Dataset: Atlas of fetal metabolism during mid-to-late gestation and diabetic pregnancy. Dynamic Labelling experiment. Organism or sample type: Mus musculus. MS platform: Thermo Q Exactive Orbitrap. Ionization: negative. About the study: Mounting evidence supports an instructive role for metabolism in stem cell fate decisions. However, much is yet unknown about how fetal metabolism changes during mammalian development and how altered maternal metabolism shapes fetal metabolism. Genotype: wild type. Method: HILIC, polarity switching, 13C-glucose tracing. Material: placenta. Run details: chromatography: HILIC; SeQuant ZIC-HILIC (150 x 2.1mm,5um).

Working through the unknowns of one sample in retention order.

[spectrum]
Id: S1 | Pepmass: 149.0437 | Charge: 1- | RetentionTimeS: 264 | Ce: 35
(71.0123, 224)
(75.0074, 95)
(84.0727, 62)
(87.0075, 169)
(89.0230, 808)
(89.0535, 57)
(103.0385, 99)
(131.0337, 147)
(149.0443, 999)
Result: Mass differences fit C2H4O2 to 89.0230. The spectrum may be mixed.

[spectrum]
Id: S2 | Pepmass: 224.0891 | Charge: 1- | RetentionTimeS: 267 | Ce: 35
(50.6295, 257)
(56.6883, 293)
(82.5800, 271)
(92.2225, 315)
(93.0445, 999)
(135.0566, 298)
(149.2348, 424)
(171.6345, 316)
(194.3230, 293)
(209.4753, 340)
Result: Best ion formula, uncertain: C9H15NNaO4-. Another ion of the same compound would help confirm this. Much of the strong signal is not assigned to this ion.

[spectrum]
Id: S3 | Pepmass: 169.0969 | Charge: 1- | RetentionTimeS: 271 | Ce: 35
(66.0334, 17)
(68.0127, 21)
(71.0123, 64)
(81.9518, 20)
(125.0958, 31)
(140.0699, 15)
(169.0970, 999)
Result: Best ion formula, uncertain: C8H13N2O2-. The call may need more than this one scan.

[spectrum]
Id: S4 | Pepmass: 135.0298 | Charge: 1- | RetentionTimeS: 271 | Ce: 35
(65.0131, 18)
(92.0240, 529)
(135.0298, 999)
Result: Best ion formula, uncertain: C4H7O5-. The call may need more than this one scan.

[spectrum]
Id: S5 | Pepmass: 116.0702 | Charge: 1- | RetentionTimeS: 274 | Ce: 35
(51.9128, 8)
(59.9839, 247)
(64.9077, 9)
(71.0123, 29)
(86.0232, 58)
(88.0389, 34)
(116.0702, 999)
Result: Mass differences fit C2H4 to 88.0389, C2H7N to 71.0123.

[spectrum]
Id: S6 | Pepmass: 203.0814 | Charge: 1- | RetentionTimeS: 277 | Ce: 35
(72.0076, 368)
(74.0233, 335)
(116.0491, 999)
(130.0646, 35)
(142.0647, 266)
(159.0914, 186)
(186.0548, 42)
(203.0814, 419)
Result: Best ion formula, uncertain: C11H11N2O2-. The call may need more than this one scan.

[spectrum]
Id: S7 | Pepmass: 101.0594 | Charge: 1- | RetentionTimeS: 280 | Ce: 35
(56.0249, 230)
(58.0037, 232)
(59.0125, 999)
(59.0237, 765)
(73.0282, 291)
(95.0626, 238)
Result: Mass differences fit C2H4 to 73.0282, C3H6 to 59.0125.

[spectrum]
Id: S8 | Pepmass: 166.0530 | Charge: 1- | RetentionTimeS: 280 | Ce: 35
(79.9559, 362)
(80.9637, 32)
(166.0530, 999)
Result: Likely inorganic or metal-containing ion. This scan alone may not settle the call. Estimated probability 0.77.

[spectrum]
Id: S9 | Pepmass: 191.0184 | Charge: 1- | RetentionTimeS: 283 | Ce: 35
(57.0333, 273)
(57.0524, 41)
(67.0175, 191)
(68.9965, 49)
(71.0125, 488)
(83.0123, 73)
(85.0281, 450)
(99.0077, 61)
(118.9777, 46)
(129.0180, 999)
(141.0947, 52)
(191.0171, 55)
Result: Composition C6H7O7-; not identified further.

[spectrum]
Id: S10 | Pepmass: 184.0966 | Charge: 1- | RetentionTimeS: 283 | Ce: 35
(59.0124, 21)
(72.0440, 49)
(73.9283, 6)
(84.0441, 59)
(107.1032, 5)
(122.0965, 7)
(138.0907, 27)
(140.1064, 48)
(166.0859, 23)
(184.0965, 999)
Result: Mass differences fit H2O to 166.0859, CO2 to 140.1064, CH2O2 to 138.0907.

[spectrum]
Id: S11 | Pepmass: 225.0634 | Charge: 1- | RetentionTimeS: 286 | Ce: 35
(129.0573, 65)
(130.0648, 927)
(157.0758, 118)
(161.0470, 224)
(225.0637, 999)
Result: Composition C11H10N2NaO2-; not identified further. Another ion of the same compound would help confirm this.

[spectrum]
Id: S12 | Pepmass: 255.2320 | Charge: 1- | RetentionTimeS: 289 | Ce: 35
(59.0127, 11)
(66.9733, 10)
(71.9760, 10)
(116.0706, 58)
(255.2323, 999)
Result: Best ion formula, uncertain: C16H31O2-.

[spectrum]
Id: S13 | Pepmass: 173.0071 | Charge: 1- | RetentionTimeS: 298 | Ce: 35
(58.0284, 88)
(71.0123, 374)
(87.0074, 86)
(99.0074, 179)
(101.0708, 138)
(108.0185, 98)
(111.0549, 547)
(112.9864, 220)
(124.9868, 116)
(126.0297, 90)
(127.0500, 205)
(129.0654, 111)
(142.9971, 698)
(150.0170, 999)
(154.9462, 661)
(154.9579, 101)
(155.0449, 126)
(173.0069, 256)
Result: Mass differences fit CH2O to 142.9971. The spectrum may be mixed.

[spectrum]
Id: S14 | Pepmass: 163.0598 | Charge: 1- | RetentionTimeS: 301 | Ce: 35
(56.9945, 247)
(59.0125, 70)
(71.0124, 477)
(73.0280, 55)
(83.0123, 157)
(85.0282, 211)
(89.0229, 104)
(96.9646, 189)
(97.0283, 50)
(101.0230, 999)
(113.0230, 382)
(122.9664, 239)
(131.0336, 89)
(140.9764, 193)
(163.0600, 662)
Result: Composition C6H11O5-; not identified further.

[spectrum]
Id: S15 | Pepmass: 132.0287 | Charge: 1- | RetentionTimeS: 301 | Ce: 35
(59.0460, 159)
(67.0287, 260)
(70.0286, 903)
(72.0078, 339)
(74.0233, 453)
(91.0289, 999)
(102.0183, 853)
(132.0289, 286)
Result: Mass differences fit CH2O to 102.0183, C2H4O2 to 72.0078. The spectrum may be mixed.

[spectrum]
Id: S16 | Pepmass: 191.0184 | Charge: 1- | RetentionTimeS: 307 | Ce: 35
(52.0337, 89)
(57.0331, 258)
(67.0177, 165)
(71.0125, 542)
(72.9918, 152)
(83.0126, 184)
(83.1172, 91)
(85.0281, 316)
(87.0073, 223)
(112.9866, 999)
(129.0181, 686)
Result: Composition C6H7O7-; not identified further. This scan alone may not settle the call.

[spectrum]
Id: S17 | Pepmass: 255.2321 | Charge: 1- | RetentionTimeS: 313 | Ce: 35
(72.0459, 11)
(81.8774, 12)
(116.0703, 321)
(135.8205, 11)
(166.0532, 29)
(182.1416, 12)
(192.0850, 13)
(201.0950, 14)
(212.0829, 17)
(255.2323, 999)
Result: Best ion formula, uncertain: C16H31O2-.

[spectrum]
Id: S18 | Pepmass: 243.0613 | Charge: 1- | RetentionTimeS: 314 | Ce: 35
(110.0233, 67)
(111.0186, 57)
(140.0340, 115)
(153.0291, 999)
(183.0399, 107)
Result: Composition C9H11N2O6-; not identified further.

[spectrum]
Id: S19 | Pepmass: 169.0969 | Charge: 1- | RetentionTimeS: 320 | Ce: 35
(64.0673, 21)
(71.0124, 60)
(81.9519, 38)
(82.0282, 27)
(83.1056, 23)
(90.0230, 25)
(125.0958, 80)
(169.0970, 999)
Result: Best ion formula, uncertain: C8H13N2O2-. The call may need more than this one scan.

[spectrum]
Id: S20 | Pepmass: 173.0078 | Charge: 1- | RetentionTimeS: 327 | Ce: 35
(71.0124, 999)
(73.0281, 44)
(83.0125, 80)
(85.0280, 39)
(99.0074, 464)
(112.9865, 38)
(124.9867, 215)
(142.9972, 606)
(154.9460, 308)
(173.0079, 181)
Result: Composition C6H5O6-; not identified further. This scan alone may not settle the call.

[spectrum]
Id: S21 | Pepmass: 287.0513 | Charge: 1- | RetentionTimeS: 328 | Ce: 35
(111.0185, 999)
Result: Best ion formula, uncertain: C10H11N2O8-. This scan alone may not settle the call.

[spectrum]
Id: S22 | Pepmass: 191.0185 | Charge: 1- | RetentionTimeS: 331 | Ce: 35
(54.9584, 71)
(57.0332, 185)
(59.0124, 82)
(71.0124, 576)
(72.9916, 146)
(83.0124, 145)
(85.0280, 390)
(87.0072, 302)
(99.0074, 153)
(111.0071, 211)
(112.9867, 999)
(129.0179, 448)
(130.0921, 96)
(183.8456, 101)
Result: Composition C6H7O7-; not identified further. This scan alone may not settle the call.

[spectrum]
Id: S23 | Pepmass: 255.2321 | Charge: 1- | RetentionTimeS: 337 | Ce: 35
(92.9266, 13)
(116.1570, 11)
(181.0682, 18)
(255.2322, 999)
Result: Composition C16H31O2-; not identified further.

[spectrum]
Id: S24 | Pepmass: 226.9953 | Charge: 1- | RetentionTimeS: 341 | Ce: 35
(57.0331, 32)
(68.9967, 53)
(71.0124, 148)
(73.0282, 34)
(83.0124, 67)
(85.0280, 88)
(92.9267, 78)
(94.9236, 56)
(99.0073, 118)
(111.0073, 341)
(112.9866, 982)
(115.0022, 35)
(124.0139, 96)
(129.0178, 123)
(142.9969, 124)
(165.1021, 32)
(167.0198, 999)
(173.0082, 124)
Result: Best ion formula, uncertain: C6H8ClO7-. Another ion of the same compound would help confirm this.

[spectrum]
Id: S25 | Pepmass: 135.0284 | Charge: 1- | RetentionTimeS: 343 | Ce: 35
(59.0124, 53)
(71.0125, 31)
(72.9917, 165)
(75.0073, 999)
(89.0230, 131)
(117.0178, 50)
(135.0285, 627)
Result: Mass differences fit CH2O2 to 89.0230, C2H4O2 to 75.0073.
